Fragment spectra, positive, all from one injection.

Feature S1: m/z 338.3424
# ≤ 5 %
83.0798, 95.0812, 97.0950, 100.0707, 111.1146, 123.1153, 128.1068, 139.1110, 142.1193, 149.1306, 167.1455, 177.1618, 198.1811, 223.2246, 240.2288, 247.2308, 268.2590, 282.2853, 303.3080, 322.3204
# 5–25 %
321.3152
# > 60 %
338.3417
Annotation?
A weak lead: FA 22:1 amide, C22H43NO, [M+H]+. (p = 0.58). RT = 356 s.
Fragment ions: 123.1153 C9H15+; 128.1068 C7H14NO+; 139.1110 C9H15O+; 149.1306 C11H17+; 177.1618 C13H21+; 240.2288 C15H30NO+ loss of C7H14; 321.3152 C22H41O+ loss of NH3; 338.3417 C22H44NO+ (precursor)

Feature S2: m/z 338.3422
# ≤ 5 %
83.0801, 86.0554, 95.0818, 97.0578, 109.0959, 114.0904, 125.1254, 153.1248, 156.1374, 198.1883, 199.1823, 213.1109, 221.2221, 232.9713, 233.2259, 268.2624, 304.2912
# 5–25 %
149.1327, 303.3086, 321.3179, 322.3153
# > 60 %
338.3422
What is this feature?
Tentative composition C22H44NO+. RT = 357 s

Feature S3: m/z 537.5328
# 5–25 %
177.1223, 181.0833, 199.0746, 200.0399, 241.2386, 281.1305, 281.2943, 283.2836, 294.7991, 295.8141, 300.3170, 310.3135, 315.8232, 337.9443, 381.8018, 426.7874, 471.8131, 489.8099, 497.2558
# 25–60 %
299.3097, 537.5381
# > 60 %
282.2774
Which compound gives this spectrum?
[M+H]+ of C34H68N2O2; a weak lead is N-[2-(hexadecanoylamino)ethyl]hexadecanamide, CCCCCCCCCCCCCCCC(=O)NCCNC(=O)CCCCCCCCCCCCCCC or something close to it. Class: Fatty Acyls. This scan alone may not settle the call. (p = 0.63). RT = 357 s.
Fragment ions: 281.2943 C18H37N2+; 282.2774 C18H36NO+; 537.5381 C34H69N2O2+ (precursor)
Possible structures for C34H68N2O2 [M+H]+ (probability): N-[2-(hexadecanoylamino)ethyl]hexadecanamide, CCCCCCCCCCCCCCCC(=O)NCCNC(=O)CCCCCCCCCCCCCCC (63%); something else (37%)

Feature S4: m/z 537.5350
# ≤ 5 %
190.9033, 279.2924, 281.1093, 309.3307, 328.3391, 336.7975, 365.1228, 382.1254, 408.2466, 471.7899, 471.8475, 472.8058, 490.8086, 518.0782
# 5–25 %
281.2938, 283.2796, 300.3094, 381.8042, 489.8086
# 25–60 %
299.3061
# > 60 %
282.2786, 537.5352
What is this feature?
[M+H]+ of C34H68N2O2; a weak lead is N-[2-(hexadecanoylamino)ethyl]hexadecanamide, CCCCCCCCCCCCCCCC(=O)NCCNC(=O)CCCCCCCCCCCCCCC or something close to it. Class: Fatty Acyls. This scan alone may not settle the call. (p = 0.63). RT = 358 s.
Fragment ions: 281.2938 C18H37N2+; 282.2786 C18H36NO+; 299.3061 C18H39N2O+; 537.5352 C34H69N2O2+ (precursor)
Possible structures for C34H68N2O2 [M+H]+ (probability): N-[2-(hexadecanoylamino)ethyl]hexadecanamide, CCCCCCCCCCCCCCCC(=O)NCCNC(=O)CCCCCCCCCCCCCCC (63%); something else (37%)

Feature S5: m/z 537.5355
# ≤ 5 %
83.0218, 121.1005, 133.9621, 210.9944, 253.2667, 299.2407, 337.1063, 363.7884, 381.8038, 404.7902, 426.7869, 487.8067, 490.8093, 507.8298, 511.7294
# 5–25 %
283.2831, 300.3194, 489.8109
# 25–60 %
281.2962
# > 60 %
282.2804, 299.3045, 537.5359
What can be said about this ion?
[M+H]+ of C34H68N2O2; a weak lead is N-[2-(hexadecanoylamino)ethyl]hexadecanamide, CCCCCCCCCCCCCCCC(=O)NCCNC(=O)CCCCCCCCCCCCCCC or something close to it. Class: Fatty Acyls. (p = 0.64). RT = 360 s.
Fragment ions: 281.2962 C18H37N2+; 282.2804 C18H36NO+; 299.3045 C18H39N2O+; 537.5359 C34H69N2O2+ (precursor)
Possible structures for C34H68N2O2 [M+H]+ (probability): N-[2-(hexadecanoylamino)ethyl]hexadecanamide, CCCCCCCCCCCCCCCC(=O)NCCNC(=O)CCCCCCCCCCCCCCC (64%); something else (36%)

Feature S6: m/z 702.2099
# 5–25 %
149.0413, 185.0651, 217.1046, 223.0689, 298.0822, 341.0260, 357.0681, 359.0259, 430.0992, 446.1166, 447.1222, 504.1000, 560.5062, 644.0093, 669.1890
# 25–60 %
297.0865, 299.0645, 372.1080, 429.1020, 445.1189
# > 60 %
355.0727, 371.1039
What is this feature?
Likely siloxane background ion. This scan alone may not settle the call. (p = 0.93). RT = 363 s

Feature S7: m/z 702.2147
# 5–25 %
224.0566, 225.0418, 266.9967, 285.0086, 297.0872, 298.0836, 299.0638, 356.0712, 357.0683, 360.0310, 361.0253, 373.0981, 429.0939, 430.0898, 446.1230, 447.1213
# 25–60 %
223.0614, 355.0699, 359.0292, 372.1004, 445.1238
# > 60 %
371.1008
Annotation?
Likely siloxane background ion. (p = 0.95). RT = 364 s

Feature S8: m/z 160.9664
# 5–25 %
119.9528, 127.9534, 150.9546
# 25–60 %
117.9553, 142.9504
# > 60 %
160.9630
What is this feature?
Likely inorganic or metal-containing ion. This scan alone may not settle the call. (p = 0.76). RT = 372 s

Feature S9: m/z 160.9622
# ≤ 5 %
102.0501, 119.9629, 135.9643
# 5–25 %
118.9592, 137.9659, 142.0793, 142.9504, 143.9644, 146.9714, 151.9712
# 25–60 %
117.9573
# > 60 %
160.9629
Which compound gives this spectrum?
Likely metal adduct ion. (p = 0.51). RT = 373 s

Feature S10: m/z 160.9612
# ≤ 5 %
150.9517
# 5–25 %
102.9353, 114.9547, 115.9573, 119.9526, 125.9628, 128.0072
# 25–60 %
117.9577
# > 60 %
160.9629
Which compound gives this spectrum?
Likely inorganic or metal-containing ion. This scan alone may not settle the call. (p = 0.74). RT = 373 s

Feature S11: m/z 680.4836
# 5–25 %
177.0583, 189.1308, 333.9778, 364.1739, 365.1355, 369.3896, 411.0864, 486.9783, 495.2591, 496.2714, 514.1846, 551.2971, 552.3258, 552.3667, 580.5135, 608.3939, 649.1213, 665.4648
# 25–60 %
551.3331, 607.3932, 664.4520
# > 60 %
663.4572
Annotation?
Tentative composition C42H67NO4P+. Class: Organic phosphoric acids and derivatives. This scan alone may not settle the call. (p = 0.84). RT = 379 s.
Fragment ions: 495.2591 C30H40O4P+; 552.3258 C33H47NO4P+; 607.3932 C38H56O4P+ loss of C4H11N; 663.4572 C42H64O4P+ loss of NH3; 664.4520 C41H63NO4P+ loss of CH4

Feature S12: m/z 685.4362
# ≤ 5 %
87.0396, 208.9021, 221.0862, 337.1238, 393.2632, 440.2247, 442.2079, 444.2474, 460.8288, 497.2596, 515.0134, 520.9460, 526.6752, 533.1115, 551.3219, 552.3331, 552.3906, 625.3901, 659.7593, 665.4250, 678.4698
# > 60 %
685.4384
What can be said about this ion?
Ion formula C42H63NaO4P+; adduct and structure open. Another ion of the same compound would help confirm this. RT = 380 s

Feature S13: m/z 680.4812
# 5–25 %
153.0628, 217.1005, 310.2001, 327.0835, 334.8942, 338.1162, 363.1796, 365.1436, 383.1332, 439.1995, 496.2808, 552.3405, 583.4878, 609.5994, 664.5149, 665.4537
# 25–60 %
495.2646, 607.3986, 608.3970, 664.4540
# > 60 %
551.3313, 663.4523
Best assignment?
Tentatively Tris(2,4-di-tert-butylphenyl)phosphate, CC(C)(C)c1ccc(OP(=O)(Oc2ccc(C(C)(C)C)cc2C(C)(C)C)Oc2ccc(C(C)(C)C)cc2C(C)(C)C)c(C(C)(C)C)c1 (C42H63O4P, [M+NH4]+). This scan alone may not settle the call. (p = 0.58). RT = 380 s.
Fragment ions: 217.1005 C17H13+; 439.1995 C26H32O4P+; 495.2646 C30H40O4P+; 551.3313 C34H48O4P+; 583.4878 C42H63O+ loss of H4NO3P; 663.4523 C42H64O4P+ loss of NH3
Possible structures for C42H63O4P [M+NH4]+ (probability): Tris(2,4-di-tert-butylphenyl)phosphate, CC(C)(C)c1ccc(OP(=O)(Oc2ccc(C(C)(C)C)cc2C(C)(C)C)Oc2ccc(C(C)(C)C)cc2C(C)(C)C)c(C(C)(C)C)c1 (58%); something else (42%)

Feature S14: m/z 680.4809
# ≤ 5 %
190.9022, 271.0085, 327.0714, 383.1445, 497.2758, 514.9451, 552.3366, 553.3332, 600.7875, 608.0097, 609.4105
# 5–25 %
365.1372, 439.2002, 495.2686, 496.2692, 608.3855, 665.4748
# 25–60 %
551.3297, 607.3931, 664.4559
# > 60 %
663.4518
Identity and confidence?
Tentatively Tris(2,4-di-tert-butylphenyl)phosphate, CC(C)(C)c1ccc(OP(=O)(Oc2ccc(C(C)(C)C)cc2C(C)(C)C)Oc2ccc(C(C)(C)C)cc2C(C)(C)C)c(C(C)(C)C)c1 (C42H63O4P, [M+NH4]+). (p = 0.63). RT = 381 s.
Fragment ions: 439.2002 C26H32O4P+; 495.2686 C30H40O4P+; 551.3297 C34H48O4P+; 607.3931 C38H56O4P+ loss of C4H11N; 608.3855 C37H55NO4P+ loss of C5H12; 663.4518 C42H64O4P+ loss of NH3
Possible structures for C42H63O4P [M+NH4]+ (probability): Tris(2,4-di-tert-butylphenyl)phosphate, CC(C)(C)c1ccc(OP(=O)(Oc2ccc(C(C)(C)C)cc2C(C)(C)C)Oc2ccc(C(C)(C)C)cc2C(C)(C)C)c(C(C)(C)C)c1 (63%); something else (37%)

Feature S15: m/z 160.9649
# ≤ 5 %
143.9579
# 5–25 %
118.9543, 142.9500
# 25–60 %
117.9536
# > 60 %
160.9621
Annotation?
Likely inorganic or metal-containing ion. (p = 0.80). RT = 384 s

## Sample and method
Organism or sample type: Homo sapiens
Acquired on: maXis
Material: urine
Clinical group: healthy
Study: DrugMetabolism
Accession: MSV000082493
